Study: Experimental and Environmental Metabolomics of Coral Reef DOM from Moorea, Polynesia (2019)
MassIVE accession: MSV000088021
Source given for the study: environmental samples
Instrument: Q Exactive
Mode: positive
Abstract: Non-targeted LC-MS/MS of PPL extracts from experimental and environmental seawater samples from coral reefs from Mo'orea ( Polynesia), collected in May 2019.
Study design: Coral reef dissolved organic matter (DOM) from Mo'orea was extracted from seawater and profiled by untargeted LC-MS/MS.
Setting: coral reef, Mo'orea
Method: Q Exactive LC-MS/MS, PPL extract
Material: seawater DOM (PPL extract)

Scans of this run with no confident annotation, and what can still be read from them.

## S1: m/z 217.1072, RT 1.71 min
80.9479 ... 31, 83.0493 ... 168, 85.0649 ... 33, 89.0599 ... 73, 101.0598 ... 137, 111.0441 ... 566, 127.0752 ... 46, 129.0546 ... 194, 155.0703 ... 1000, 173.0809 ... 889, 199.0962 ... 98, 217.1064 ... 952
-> Tentatively Lactone G (AA-DEG), O=C1CCCCC(=O)OCCOCCO1 or a related isomer (C10H16O5, [M+H]+).
Assigned peaks: 83.0493 = C5H7O+; 89.0599 = C4H9O2+; 101.0598 = C5H9O2+; 111.0441 = C6H7O2+; 127.0752 = C7H11O2+ loss of C3H6O3; 129.0546 = C6H9O3+ loss of C4H8O2; 155.0703 = C8H11O3+ loss of C2H6O2; 173.0809 = C8H13O4+ loss of C2H4O; 199.0962 = C10H15O4+ loss of H2O; 217.1064 = precursor
Ranked candidates for C10H16O5 [M+H]+: Lactone G (AA-DEG), O=C1CCCCC(=O)OCCOCCO1 0.45; none of these 0.55

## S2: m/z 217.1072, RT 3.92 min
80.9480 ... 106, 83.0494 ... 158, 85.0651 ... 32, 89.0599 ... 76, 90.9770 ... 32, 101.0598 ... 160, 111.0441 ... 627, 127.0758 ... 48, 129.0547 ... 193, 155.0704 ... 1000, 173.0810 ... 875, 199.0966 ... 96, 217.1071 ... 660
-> Tentatively Lactone G (AA-DEG), O=C1CCCCC(=O)OCCOCCO1 or a related isomer (C10H16O5, [M+H]+).
Assigned peaks: 83.0494 = C5H7O+; 89.0599 = C4H9O2+; 101.0598 = C5H9O2+; 111.0441 = C6H7O2+; 127.0758 = C7H11O2+ loss of C3H6O3; 129.0547 = C6H9O3+ loss of C4H8O2; 155.0704 = C8H11O3+ loss of C2H6O2; 173.0810 = C8H13O4+ loss of C2H4O; 199.0966 = C10H15O4+ loss of H2O; 217.1071 = precursor
Ranked candidates for C10H16O5 [M+H]+: Lactone G (AA-DEG), O=C1CCCCC(=O)OCCOCCO1 0.44; none of these 0.56

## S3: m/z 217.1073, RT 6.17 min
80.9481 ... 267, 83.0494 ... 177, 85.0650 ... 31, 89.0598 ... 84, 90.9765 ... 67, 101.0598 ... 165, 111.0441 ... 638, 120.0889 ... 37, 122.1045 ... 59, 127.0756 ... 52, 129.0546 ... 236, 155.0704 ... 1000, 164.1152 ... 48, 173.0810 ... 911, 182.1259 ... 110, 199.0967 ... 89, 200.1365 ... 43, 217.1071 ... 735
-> Ion C10H17O5+, likely [M+H]+ of C10H16O5; structure open.
Assigned peaks: 83.0494 = C5H7O+; 89.0598 = C4H9O2+; 101.0598 = C5H9O2+; 111.0441 = C6H7O2+; 127.0756 = C7H11O2+ loss of C3H6O3; 129.0546 = C6H9O3+ loss of C4H8O2; 155.0704 = C8H11O3+ loss of C2H6O2; 173.0810 = C8H13O4+ loss of C2H4O; 199.0967 = C10H15O4+ loss of H2O; 217.1071 = precursor
Ranked candidates: Lactone G (AA-DEG), O=C1CCCCC(=O)OCCOCCO1 as [M+H]+ 0.29; bis(2-hydroxyethyl) hexanedioate, O=C(CCCCC(=O)OCCO)OCCO as [M+H-H2O]+ 0.05; none of these 0.66

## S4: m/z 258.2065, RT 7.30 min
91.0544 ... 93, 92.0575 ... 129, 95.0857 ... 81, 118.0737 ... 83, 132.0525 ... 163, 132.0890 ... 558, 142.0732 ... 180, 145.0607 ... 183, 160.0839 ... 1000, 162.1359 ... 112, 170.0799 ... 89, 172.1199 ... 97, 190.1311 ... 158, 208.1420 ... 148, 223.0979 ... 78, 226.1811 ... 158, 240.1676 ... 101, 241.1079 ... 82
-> Ion formula probably C14H28NO3+. Some main peaks are unassigned, so the spectrum may be mixed.

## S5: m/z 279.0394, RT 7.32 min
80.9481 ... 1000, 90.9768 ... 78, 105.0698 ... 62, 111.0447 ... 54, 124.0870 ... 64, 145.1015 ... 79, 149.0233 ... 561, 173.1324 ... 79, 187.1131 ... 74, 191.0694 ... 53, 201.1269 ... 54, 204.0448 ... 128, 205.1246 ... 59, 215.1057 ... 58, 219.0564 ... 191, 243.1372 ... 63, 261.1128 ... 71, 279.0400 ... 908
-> Fragments with one fitting formula: 124.0870 C6H10N3+, 111.0447 C6H7O2+.

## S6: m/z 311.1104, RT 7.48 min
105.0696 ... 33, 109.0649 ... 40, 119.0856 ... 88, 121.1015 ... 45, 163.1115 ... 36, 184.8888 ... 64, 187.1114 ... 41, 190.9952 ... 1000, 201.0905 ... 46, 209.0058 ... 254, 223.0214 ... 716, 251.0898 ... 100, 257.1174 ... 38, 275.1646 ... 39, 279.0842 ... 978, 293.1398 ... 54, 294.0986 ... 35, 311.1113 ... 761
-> Precursor loses CH4O to 279.0842, C2H4O2 to 251.0898. Fragments with one fitting formula: 119.0856 C9H11+.

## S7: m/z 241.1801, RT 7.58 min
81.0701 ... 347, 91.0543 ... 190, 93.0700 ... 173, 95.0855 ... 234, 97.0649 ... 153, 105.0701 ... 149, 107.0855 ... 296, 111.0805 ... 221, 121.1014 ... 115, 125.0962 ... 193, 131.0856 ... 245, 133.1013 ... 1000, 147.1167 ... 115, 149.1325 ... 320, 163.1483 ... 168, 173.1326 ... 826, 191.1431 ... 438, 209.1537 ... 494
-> The ion is C14H25O3+.
Assigned peaks: 81.0701 = C6H9+; 91.0543 = C7H7+; 93.0700 = C7H9+; 95.0855 = C7H11+; 97.0649 = C6H9O+; 105.0701 = C8H9+; 107.0855 = C8H11+; 111.0805 = C7H11O+; 121.1014 = C9H13+; 125.0962 = C8H13O+; 131.0856 = C10H11+; 147.1167 = C11H15+ loss of C3H10O3; 149.1325 = C11H17+ loss of C3H8O3; 163.1483 = C12H19+ loss of C2H6O3; 173.1326 = C13H17+ loss of CH8O3; 191.1431 = C13H19O+ loss of CH6O2; 209.1537 = C13H21O2+ loss of CH4O

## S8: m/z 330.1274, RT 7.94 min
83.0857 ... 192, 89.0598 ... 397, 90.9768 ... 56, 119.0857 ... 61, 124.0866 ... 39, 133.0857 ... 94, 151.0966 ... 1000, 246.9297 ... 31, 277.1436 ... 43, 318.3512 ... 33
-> Fragments with one fitting formula: 119.0857 C9H11+, 89.0598 C4H9O2+, 83.0857 C6H11+. Possible markers: 89.0598 (polyethylene glycol unit).

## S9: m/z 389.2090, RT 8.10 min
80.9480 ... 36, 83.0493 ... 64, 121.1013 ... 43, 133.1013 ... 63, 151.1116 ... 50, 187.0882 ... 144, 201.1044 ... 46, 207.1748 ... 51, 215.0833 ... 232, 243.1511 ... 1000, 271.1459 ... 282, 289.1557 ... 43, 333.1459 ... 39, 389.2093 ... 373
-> Ranked ion formulas (unconfirmed): C19H34O6P+ (score 0.32, explains 89%). Precursor loses C6H10O4 to 243.1511. Fragments with one fitting formula: 133.1013 C10H13+, 83.0493 C5H7O+.

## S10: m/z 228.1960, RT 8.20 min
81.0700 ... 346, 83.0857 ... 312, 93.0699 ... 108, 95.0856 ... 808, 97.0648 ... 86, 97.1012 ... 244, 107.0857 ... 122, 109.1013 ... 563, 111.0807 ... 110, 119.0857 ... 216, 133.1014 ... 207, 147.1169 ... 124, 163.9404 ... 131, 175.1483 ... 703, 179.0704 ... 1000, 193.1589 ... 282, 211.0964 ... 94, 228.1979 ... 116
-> The ion is C13H26NO2+. Likely class: Fatty Acyls.
Assigned peaks: 81.0700 = C6H9+; 83.0857 = C6H11+; 93.0699 = C7H9+; 95.0856 = C7H11+; 97.0648 = C6H9O+; 97.1012 = C7H13+; 107.0857 = C8H11+; 109.1013 = C8H13+; 111.0807 = C7H11O+; 119.0857 = C9H11+; 133.1014 = C10H13+ loss of C3H13NO2; 147.1169 = C11H15+ loss of C2H11NO2; 175.1483 = C13H19+ loss of 2 H2O + NH3; 193.1589 = C13H21O+ loss of H2O + NH3; 228.1979 = precursor

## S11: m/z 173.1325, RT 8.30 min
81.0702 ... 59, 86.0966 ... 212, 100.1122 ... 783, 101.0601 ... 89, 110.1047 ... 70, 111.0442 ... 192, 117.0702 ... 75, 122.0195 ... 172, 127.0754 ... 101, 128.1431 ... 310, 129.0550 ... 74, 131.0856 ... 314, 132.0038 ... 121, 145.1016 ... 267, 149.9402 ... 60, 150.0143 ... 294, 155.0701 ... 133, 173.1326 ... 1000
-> Precursor loses C2H4 to 145.1016, C3H6 to 131.0856. Fragments with one fitting formula: 145.1016 C11H13+, 131.0856 C10H11+, 117.0702 C9H9+, 81.0702 C6H9+.

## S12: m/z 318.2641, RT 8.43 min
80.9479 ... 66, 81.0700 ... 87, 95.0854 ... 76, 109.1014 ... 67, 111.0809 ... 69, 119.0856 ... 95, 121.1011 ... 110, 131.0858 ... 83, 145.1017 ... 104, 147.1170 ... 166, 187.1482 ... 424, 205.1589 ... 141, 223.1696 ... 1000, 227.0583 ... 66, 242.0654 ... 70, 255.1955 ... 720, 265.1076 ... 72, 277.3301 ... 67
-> Ion C17H36NO4+, likely [M+NH4]+ of C17H32O4; structure open. Likely class: Fatty Acyls.
Assigned peaks: 81.0700 = C6H9+; 95.0854 = C7H11+; 109.1014 = C8H13+; 111.0809 = C7H11O+; 119.0856 = C9H11+; 121.1011 = C9H13+; 131.0858 = C10H11+; 145.1017 = C11H13+; 147.1170 = C11H15+; 187.1482 = C14H19+; 205.1589 = C14H21O+; 223.1696 = C14H23O2+ loss of C3H13NO2; 255.1955 = C15H27O3+ loss of C2H9NO

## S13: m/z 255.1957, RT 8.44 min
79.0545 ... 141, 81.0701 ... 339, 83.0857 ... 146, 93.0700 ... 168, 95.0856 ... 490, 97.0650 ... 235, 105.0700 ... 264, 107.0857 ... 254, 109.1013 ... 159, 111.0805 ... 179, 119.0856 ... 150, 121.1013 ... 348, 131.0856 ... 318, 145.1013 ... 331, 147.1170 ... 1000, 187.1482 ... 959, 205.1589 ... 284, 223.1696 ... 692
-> The ion is C15H27O3+.
Assigned peaks: 79.0545 = C6H7+; 81.0701 = C6H9+; 83.0857 = C6H11+; 93.0700 = C7H9+; 95.0856 = C7H11+; 97.0650 = C6H9O+; 105.0700 = C8H9+; 107.0857 = C8H11+; 109.1013 = C8H13+; 111.0805 = C7H11O+; 119.0856 = C9H11+; 121.1013 = C9H13+; 131.0856 = C10H11+; 187.1482 = C14H19+ loss of CH8O3; 205.1589 = C14H21O+ loss of CH6O2; 223.1696 = C14H23O2+ loss of CH4O

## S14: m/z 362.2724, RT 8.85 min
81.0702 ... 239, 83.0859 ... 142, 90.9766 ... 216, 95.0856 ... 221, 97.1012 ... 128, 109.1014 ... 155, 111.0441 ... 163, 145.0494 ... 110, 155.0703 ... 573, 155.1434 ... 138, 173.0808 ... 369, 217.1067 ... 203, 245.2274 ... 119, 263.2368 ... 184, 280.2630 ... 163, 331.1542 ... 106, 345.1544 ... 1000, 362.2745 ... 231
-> Fragments with one fitting formula: 155.1434 C10H19O+, 109.1014 C8H13+, 97.1012 C7H13+, 95.0856 C7H11+, 83.0859 C6H11+, 81.0702 C6H9+.

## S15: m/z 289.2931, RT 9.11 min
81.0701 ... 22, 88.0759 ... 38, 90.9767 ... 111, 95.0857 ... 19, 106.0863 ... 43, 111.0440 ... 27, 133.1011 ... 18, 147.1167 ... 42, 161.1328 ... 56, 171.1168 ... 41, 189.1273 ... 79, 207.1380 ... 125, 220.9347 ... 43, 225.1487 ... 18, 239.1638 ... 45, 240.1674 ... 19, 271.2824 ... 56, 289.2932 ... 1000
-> Precursor loses H2O to 271.2824. Fragments with one fitting formula: 88.0759 C4H10NO+, 81.0701 C6H9+.

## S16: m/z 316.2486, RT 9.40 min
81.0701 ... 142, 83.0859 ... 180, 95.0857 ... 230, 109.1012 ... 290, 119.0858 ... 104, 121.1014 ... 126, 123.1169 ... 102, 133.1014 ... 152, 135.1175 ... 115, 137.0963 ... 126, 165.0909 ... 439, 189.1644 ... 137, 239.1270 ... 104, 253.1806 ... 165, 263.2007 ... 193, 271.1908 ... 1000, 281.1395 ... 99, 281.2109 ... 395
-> Ion C17H34NO4+, likely [M+NH4]+ of C17H30O4; structure open.
Assigned peaks: 81.0701 = C6H9+; 83.0859 = C6H11+; 95.0857 = C7H11+; 109.1012 = C8H13+; 119.0858 = C9H11+; 121.1014 = C9H13+; 123.1169 = C9H15+; 133.1014 = C10H13+; 135.1175 = C10H15+; 137.0963 = C9H13O+; 165.0909 = C10H13O2+; 189.1644 = C14H21+; 253.1806 = C15H25O3+ loss of C2H9NO; 263.2007 = C17H27O2+ loss of 2 H2O + NH3; 271.1908 = C15H27O4+ loss of C2H7N; 281.2109 = C17H29O3+ loss of H2O + NH3

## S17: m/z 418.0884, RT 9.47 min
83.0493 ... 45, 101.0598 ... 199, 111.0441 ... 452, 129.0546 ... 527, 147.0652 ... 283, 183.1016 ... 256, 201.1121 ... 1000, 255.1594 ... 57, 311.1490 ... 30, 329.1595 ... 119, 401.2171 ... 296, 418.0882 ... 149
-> Ranked ion formulas (unconfirmed): C16H21NO10P+ (score 0.17, explains 72%). Fragments with one fitting formula: 101.0598 C5H9O2+.

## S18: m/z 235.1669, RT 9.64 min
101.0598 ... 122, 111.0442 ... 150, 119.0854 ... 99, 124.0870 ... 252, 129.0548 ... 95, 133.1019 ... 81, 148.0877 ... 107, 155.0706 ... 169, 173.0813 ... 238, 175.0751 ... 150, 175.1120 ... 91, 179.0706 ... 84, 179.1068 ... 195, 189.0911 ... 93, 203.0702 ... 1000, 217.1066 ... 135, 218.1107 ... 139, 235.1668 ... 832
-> Ion formula probably C13H24NaO2+. This ion alone may not settle the call. Some main peaks are unassigned, so the spectrum may be mixed.

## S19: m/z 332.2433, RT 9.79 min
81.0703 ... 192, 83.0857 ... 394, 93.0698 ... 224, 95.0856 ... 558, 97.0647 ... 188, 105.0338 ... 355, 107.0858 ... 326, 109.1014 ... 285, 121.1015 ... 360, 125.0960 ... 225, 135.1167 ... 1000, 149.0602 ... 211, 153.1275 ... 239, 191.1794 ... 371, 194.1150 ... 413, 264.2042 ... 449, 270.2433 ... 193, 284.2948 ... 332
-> Ion formula probably C17H34NO5+.
Assigned peaks: 81.0703 = C6H9+; 83.0857 = C6H11+; 93.0698 = C7H9+; 95.0856 = C7H11+; 97.0647 = C6H9O+; 105.0338 = C7H5O+; 107.0858 = C8H11+; 109.1014 = C8H13+; 121.1015 = C9H13+; 125.0960 = C8H13O+; 135.1167 = C10H15+; 149.0602 = C9H9O2+; 153.1275 = C10H17O+; 191.1794 = C14H23+; 270.2433 = C16H32NO2+ loss of CH2O3

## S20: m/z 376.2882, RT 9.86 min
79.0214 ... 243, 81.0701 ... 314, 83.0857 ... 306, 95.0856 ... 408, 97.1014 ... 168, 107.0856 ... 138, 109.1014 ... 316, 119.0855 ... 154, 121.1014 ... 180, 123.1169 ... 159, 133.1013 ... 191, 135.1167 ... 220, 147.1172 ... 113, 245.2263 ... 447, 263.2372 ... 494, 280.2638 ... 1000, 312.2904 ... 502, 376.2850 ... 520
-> Ranked ion formulas (unconfirmed): C20H42NO3S+ (score 0.70, explains 100%). The first would be C20H41NO3S as [M+H]+. Assuming C20H42NO3S+: main product ions: 312.2904 C19H38NO2+, 280.2638 C18H34NO+, 263.2372 C18H31O+, 245.2263 C18H29+, 147.1172 C11H15+, 135.1167 C10H15+, 133.1013 C10H13+, 123.1169 C9H15+, 121.1014 C9H13+, 119.0855 C9H11+, 109.1014 C8H13+, 107.0856 C8H11+, 97.1014 C7H13+, 95.0856 C7H11+, 83.0857 C6H11+, 81.0701 C6H9+, 79.0214 C2H7OS+.

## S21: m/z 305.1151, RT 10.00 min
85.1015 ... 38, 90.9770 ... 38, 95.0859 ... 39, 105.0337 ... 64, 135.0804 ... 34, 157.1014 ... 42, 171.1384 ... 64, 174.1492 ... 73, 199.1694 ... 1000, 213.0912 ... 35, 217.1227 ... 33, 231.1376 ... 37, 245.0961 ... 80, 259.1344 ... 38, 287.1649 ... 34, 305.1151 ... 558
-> Fragments with one fitting formula: 174.1492 C9H20NO2+, 171.1384 C10H19O2+.

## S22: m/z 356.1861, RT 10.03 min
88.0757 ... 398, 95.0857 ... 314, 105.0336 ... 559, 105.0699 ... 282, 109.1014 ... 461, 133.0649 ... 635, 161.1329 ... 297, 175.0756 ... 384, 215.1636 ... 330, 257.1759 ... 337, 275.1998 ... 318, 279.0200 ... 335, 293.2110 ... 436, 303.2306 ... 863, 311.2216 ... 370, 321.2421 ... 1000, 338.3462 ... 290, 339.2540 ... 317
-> Ion formula probably C21H26NO4+.

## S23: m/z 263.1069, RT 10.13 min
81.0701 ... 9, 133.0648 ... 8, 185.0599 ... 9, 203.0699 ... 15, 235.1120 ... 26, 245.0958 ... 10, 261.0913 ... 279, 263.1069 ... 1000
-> The ion is C18H15O2+.

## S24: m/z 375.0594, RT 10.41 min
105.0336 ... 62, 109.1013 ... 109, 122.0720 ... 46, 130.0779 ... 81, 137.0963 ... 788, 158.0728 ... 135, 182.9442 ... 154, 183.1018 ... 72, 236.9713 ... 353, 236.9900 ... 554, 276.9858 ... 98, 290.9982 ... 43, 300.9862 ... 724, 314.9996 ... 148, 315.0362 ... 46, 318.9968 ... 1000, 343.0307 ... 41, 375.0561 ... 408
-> Ranked ion formulas (unconfirmed): C16H15N4O3S2+ (score 0.08, explains 97%). Precursor loses C4H8 to 318.9968. Fragments with one fitting formula: 137.0963 C9H13O+, 109.1013 C8H13+.

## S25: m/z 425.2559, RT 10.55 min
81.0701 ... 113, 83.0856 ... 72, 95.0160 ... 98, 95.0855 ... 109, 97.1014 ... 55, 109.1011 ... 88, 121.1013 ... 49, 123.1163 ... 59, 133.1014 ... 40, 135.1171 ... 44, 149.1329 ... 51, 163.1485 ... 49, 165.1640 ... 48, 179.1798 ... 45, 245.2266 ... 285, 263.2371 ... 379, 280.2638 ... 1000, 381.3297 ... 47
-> Fragments with one fitting formula: 149.1329 C11H17+, 123.1163 C9H15+, 109.1011 C8H13+, 97.1014 C7H13+, 95.0855 C7H11+, 83.0856 C6H11+, 81.0701 C6H9+.
